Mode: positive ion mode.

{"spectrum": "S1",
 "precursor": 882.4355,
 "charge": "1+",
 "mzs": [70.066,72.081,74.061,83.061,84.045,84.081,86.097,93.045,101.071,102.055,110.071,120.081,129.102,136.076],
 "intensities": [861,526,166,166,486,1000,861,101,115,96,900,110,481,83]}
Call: Small ions: 136.076 C8H10NO+, 129.102 C6H13N2O+, 120.081 C8H10N+, 110.071 C5H8N3+, 102.055 C4H8NO2+, 101.071 C4H9N2O+, 93.045 C5H5N2+, 86.097 C5H12N+, 84.081 C5H10N+, 84.045 C4H6NO+, 83.061 C4H7N2+, 74.061 C3H8NO+, 72.081 C4H10N+, 70.066 C4H8N+. Commonly read as 110.071 (histidine immonium), 86.097 (leucine or isoleucine immonium), 84.081 (lysine or pipecolate immonium), though other structures fit. RT = 362 s

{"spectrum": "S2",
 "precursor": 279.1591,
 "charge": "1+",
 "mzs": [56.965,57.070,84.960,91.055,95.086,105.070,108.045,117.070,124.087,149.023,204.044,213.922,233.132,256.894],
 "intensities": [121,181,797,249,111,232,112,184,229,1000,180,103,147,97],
 "ann": ["","C4H9+","","C7H7+","C7H11+","C8H9+","","C9H9+","","C8H5O3+","","","",""]}
Call: C16H23O4+; most likely C16H22O4 as [M+H]+. No structure assigned. Class: Benzene and substituted derivatives. Confidence 0.83. RT = 359 s.
Ranked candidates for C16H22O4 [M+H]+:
- 7% Octyl hydrogen phthalate, CCCCCCCCOC(=O)c1ccccc1C(=O)O
- 6% MEHP, CCCCC(CC)COC(=O)c1ccccc1C(=O)O
- 6% Diisobutyl phthalate, CC(C)COC(=O)c1ccccc1C(=O)OCC(C)C
- 4% 1-O-butyl 2-O-tert-butyl benzene-1,2-dicarboxylate, CCCCOC(=O)c1ccccc1C(=O)OC(C)(C)C
- 3% Dibutyl phthalate, CCCCOC(=O)c1ccccc1C(=O)OCCCC
- 74% other

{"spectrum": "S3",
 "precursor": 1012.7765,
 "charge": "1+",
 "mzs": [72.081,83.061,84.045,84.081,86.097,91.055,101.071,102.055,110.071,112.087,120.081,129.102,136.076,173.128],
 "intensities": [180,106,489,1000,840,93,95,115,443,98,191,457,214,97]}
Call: Small ions: 136.076 C8H10NO+, 129.102 C6H13N2O+, 120.081 C8H10N+, 110.071 C5H8N3+, 102.055 C4H8NO2+, 101.071 C4H9N2O+, 91.055 C7H7+, 86.097 C5H12N+, 84.081 C5H10N+, 84.045 C4H6NO+, 83.061 C4H7N2+, 72.081 C4H10N+. Commonly read as 136.076 (tyrosine immonium), 120.081 (phenylalanine immonium), 110.071 (histidine immonium), though other structures fit. RT = 360 s

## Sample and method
MS platform: Q Exactive Plus
Study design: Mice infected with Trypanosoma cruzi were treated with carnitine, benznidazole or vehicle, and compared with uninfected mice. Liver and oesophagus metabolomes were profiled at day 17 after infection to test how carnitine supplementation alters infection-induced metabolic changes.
Run type: pooled QC
Method: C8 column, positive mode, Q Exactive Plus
Data set: carnitine treatment, acute stage Chagas disease, liver and oesophagus, positive mode
Keywords: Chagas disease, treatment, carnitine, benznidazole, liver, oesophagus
